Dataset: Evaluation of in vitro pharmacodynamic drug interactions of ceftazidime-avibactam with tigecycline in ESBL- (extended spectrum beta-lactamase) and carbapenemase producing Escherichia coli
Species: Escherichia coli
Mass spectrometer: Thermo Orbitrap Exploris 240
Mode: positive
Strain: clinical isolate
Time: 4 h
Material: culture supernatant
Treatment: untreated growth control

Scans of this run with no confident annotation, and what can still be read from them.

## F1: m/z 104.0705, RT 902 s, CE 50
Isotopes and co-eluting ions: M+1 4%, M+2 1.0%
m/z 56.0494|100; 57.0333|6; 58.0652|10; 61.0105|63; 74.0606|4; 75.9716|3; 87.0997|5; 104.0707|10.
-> Ion C4H10NO2+, likely [M+H]+ of C4H9NO2; structure open.
Chance of each structure for C4H9NO2 [M+H]+: (3-aminooxetan-3-yl)methanol, NC1(CO)COC1 0.11; other 0.89
Peak formulas, by exact mass: 56.0494 C3H6N+; 57.0333 C3H5O+; 58.0652 C3H8N+; 104.0707 precursor

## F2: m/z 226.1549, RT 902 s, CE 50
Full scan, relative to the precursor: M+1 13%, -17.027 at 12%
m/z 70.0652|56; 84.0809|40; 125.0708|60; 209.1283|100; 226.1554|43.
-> Ion C11H20N3O2+, likely [M+H]+ of C11H19N3O2; structure open. Class: Carboxylic acids and derivatives.
Chance of each structure for C11H19N3O2 [M+H]+: NCCCCC1NC(=O)C2CCCN2C1=O 0.30; other 0.70
Peak formulas, by exact mass: 70.0652 C4H8N+; 84.0809 C5H10N+; 125.0708 C6H9N2O+; 209.1283 C11H17N2O2+; 226.1554 precursor

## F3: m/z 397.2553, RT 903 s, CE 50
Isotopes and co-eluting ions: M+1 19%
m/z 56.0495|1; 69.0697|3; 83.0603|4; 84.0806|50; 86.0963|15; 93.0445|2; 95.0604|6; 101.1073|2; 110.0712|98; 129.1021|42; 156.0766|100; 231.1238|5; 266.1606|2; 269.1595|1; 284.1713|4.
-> [M+H]+ of C18H32N6O4; a weak lead is CC(C)CC(NC(=O)C(Cc1cnc[nH]1)NC(=O)C(N)CCCCN)C(=O)O or something close to it. Class: Polypeptides.
Peak formulas, by exact mass: 84.0806 C5H10N+; 86.0963 C5H12N+; 95.0604 C5H7N2+; 110.0712 C5H8N3+; 129.1021 C6H13N2O+; 156.0766 C6H10N3O2+

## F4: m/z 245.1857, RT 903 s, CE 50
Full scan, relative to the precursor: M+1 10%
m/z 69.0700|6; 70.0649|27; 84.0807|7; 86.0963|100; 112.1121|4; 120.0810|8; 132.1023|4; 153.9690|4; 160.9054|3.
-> [M+H]+ of C12H24N2O3; a weak lead is H-Leu-Ile-OH, CCC(C)C(NC(=O)C(N)CC(C)C)C(=O)O or something close to it. Class: Carboxylic acids and derivatives.
Peak formulas, by exact mass: 69.0700 C5H9+; 70.0649 C4H8N+; 84.0807 C5H10N+; 86.0963 C5H12N+; 120.0810 C8H10N+; 132.1023 C6H14NO2+

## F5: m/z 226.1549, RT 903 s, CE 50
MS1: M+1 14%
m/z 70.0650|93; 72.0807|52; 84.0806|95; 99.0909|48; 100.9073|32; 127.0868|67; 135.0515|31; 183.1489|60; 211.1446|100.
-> The ion is C11H20N3O2+.
Peak formulas, by exact mass: 70.0650 C4H8N+; 72.0807 C4H10N+; 84.0806 C5H10N+; 99.0909 C5H11N2+; 127.0868 C6H11N2O+; 183.1489 C10H19N2O+

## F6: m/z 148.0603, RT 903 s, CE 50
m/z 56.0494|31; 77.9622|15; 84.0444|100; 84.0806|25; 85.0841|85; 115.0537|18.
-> The ion is C5H10NO4+. May be an in-source fragment. The spectrum may be mixed.

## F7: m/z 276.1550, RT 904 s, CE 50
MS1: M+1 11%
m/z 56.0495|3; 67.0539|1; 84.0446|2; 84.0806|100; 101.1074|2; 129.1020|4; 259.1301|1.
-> [M+H]+ of C11H21N3O5; a weak lead is lysylglutamic acid, NCCCCC(N)C(=O)NC(CCC(=O)O)C(=O)O or something close to it. Class: Carboxylic acids and derivatives.
Chance of each structure for C11H21N3O5 [M+H]+: lysylglutamic acid, NCCCCC(N)C(=O)NC(CCC(=O)O)C(=O)O 0.54; gamma-Glutamyllysine, NCCCCC(NC(=O)CCC(N)C(=O)O)C(=O)O 0.03; other 0.43
Peak formulas, by exact mass: 84.0806 C5H10N+; 129.1020 C6H13N2O+

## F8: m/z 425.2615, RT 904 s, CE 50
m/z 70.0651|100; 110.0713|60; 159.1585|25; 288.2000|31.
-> [M+H]+ of C18H32N8O4; a weak lead is CCC(C)C(NC(=O)C(N)CCCN=C(N)N)C(=O)NC(Cc1cnc[nH]1)C(=O)O or something close to it. Class: Polypeptides.
Peak formulas, by exact mass: 70.0651 C4H8N+; 110.0713 C5H8N3+

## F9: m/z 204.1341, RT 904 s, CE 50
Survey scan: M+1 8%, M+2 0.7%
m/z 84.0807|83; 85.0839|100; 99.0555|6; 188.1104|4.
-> Ion C8H18N3O3+, likely [M+H]+ of C8H17N3O3; structure open. Much of the strong signal is not assigned to this ion.

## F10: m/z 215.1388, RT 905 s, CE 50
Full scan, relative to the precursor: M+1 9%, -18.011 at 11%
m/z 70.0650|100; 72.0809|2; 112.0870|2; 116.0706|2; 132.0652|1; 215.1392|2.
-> [M+H]+ of C10H18N2O3; probably H-Pro-Val-OH, CC(C)C(NC(=O)C1CCCN1)C(=O)O or a near isomer. Class: Carboxylic acids and derivatives.
Chance of each structure for C10H18N2O3 [M+H]+: H-Pro-Val-OH, CC(C)C(NC(=O)C1CCCN1)C(=O)O 0.78; other 0.22
Peak formulas, by exact mass: 70.0650 C4H8N+; 215.1392 precursor

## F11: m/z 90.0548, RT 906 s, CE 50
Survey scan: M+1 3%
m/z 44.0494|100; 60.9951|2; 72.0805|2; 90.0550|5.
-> Ion C3H8NO2+, likely [M+H]+ of C3H7NO2; structure open. This scan alone may not settle the call.
Chance of each structure for C3H7NO2 [M+H]+: Alanine, CC(N)C(=O)O 0.31; Sarcosine, CNCC(=O)O 0.03; other 0.66
Peak formulas, by exact mass: 44.0494 C2H6N+; 90.0550 precursor

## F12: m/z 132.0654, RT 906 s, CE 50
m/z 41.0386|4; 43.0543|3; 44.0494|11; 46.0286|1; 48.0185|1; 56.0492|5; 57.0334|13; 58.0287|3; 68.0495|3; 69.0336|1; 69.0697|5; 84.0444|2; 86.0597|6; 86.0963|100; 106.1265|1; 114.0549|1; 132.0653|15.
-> The ion is C5H10NO3+. Much of the strong signal is not assigned to this ion. The spectrum may be mixed.

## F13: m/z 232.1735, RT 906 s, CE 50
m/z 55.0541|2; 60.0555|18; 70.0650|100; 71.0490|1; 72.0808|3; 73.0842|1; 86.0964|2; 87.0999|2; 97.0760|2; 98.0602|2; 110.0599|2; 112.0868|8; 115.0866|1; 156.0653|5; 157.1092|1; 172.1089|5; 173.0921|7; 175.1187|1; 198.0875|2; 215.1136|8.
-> Ion C11H23N2O3+, likely [M+H]+ of C11H22N2O3; structure open. What was isolated is the M+1 isotope of that ion. The spectrum may be mixed.

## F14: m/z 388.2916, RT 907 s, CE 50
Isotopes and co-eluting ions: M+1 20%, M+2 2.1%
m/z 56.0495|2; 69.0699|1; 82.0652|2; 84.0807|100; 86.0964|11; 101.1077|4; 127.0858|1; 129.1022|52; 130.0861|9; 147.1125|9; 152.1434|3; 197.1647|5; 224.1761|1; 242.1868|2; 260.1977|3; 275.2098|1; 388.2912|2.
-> Ion C18H38N5O4+, likely [M+H]+ of C18H37N5O4; structure open.
Chance of each structure for C18H37N5O4 [M+H]+: lysylleucyllysine, CC(C)CC(NC(=O)C(N)CCCCN)C(=O)NC(CCCCN)C(=O)O 0.13; leucyllysyllysine, CC(C)CC(N)C(=O)NC(CCCCN)C(=O)NC(CCCCN)C(=O)O 0.04; lysylisoleucyllysine, CCC(C)C(NC(=O)C(N)CCCCN)C(=O)NC(CCCCN)C(=O)O 0.04; other 0.79
Peak formulas, by exact mass: 84.0807 C5H10N+; 86.0964 C5H12N+; 101.1077 C5H13N2+; 129.1022 C6H13N2O+; 130.0861 C6H12NO2+; 147.1125 C6H15N2O2+; 197.1647 C11H21N2O+; 388.2912 precursor

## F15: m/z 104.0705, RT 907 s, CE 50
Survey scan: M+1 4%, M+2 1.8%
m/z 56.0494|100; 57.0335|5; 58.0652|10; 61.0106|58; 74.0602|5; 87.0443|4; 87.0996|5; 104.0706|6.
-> Ion C4H10NO2+, likely [M+H]+ of C4H9NO2; structure open.
Chance of each structure for C4H9NO2 [M+H]+: (3-aminooxetan-3-yl)methanol, NC1(CO)COC1 0.11; other 0.89
Peak formulas, by exact mass: 56.0494 C3H6N+; 57.0335 C3H5O+; 58.0652 C3H8N+; 74.0602 C3H8NO+; 104.0706 precursor

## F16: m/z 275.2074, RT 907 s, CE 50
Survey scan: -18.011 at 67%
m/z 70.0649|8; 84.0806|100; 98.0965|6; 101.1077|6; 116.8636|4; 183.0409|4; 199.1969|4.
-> Ion C12H27N4O3+, likely [M+H]+ of C12H26N4O3; structure open. Class: Carboxylic acids and derivatives.
Peak formulas, by exact mass: 70.0649 C4H8N+; 84.0806 C5H10N+; 98.0965 C6H12N+; 101.1077 C5H13N2+
